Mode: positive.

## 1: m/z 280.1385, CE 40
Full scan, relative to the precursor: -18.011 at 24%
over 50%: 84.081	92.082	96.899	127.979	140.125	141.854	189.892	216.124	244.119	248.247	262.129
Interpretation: Losses from the precursor: H2O to 262.129, 2 H2O to 244.119, CH2O2 + H2O to 216.124. Fragments: 262.129 C11H20NO6+, 84.081 C5H10N+. Ion formula probably C11H22NO7+. Much of the strong signal is not assigned to this ion. RT 1.3 min.

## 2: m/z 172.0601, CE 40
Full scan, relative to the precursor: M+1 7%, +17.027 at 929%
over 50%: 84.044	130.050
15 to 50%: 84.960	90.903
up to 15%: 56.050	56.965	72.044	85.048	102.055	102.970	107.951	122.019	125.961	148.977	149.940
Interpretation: Losses from the precursor: C2H2O to 130.050. Ion formula C7H10NO4+; adduct and structure open. This scan alone may not settle the call. Estimated probability 0.98. RT 1.3 min.
Structure candidates, most likely first: 25% N-acetyl-dl-glutamic acid, CC(=O)NC(CCC(=O)O)C(=O)O as [M+H-H2O]+; 5% 1-acetyl-5-oxopyrrolidine-2-carboxylic acid, CC(=O)N1C(=O)CCC1C(=O)O as [M+H]+; 3% acetyl 5-oxopyrrolidine-2-carboxylate, CC(=O)OC(=O)C1CCC(=O)N1 as [M+H]+; 67% something else

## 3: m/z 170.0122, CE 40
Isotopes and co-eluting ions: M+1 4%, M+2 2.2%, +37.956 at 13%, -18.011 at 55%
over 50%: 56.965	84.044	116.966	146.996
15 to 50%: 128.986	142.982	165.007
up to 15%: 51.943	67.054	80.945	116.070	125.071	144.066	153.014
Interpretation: No annotation. RT 1.3 min.

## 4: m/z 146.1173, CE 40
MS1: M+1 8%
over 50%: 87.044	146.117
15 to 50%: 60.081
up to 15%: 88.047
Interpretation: Losses from the precursor: C3H9N to 87.044. [M]+ of C7H16NO2, probably Acetylcholine, CC(=O)OCC[N+](C)(C)C. Likely class: Organonitrogen compounds. Estimated probability 0.71. RT 1.3 min.
Structure candidates for C7H16NO2 [M]+, most likely first: 71% Acetylcholine, CC(=O)OCC[N+](C)(C)C; 5% Deoxycarnitine, C[N+](C)(C)CCCC(=O)O; 24% something else

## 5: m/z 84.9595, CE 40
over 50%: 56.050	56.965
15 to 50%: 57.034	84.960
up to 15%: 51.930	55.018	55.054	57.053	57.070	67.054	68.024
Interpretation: Losses from the precursor: CO to 56.965. The spectrum may be mixed. RT 1.2 min.

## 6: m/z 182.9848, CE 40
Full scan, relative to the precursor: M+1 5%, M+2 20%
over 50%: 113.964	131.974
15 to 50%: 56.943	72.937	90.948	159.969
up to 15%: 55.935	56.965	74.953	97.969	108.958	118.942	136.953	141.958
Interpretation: Likely inorganic or metal-containing ion. Estimated probability 0.80. RT 1.3 min.

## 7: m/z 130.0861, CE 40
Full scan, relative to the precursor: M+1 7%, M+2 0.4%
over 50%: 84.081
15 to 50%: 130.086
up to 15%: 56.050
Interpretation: Losses from the precursor: CH2O2 to 84.081. C6H12NO2+; most likely C6H11NO2 as [M+H]+. No structure assigned. Estimated probability 0.71. RT 1.2 min.
Structure candidates for C6H11NO2 [M+H]+, most likely first: 27% Pipecolic acid, O=C(O)C1CCCCN1; 73% something else

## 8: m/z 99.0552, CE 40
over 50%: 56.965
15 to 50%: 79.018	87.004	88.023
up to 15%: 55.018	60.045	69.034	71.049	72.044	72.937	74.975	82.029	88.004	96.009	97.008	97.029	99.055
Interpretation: Ion formula probably C4H7N2O+. This spectrum alone may not be enough to confirm it. Much of the strong signal is not assigned to this ion. The spectrum may be mixed. RT 1.3 min.

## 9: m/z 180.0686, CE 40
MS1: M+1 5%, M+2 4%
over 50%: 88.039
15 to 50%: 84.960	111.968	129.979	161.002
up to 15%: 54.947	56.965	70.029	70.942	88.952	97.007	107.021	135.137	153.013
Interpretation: Ion formula C6H14NO3S+; adduct and structure open. This scan alone may not settle the call. Much of the strong signal is not assigned to this ion. RT 1.3 min.

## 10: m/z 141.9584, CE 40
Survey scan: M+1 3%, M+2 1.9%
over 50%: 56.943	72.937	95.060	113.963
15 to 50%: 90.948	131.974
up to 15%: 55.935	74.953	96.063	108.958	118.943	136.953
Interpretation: Likely inorganic or metal-containing ion. Estimated probability 0.80. RT 1.2 min.

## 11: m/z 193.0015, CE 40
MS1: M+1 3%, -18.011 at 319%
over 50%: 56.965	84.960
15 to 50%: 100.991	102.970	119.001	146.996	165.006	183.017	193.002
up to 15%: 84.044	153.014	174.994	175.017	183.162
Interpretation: Probably not a sample metabolite as such: calcium adduct ion, CaC4H9O6+. Estimated probability 0.77. RT 1.3 min.

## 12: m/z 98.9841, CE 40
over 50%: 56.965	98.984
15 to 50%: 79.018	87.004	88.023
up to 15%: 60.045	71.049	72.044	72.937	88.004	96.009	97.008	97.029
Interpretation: Unassigned. The spectrum may be mixed. RT 1.2 min.

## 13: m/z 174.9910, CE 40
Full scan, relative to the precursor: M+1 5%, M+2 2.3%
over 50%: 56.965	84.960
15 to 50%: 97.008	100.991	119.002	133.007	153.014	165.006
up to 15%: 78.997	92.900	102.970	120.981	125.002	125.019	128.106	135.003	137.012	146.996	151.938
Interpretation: Probably not a sample metabolite as such: calcium adduct ion, CaC4H7O5+. Estimated probability 0.93. RT 1.3 min.

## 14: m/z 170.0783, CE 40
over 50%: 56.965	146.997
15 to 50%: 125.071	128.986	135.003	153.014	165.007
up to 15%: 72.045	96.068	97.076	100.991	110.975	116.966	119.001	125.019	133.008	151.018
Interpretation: Ion formula C6H13NNaO3+; adduct and structure open. Another ion of the same compound would help confirm this. Much of the strong signal is not assigned to this ion. The spectrum may be mixed. RT 1.2 min.

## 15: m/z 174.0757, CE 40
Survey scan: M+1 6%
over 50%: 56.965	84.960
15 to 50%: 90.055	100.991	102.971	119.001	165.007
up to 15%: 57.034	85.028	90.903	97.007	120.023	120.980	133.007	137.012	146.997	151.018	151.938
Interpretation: Ion formula probably C7H12NO4+. Another ion of the same compound would help confirm this. Much of the strong signal is not assigned to this ion. RT 1.2 min.

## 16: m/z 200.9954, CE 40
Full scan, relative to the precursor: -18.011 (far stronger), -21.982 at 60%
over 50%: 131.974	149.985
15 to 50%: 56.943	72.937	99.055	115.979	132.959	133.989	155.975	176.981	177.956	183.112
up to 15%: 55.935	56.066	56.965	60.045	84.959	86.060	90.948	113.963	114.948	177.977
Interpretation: Likely inorganic or metal-containing ion. Estimated probability 0.80. RT 1.3 min.

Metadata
Sample origin: Canis lupus familiaris
Mass spectrometer: Thermo Q Exactive Orbitrap
Sample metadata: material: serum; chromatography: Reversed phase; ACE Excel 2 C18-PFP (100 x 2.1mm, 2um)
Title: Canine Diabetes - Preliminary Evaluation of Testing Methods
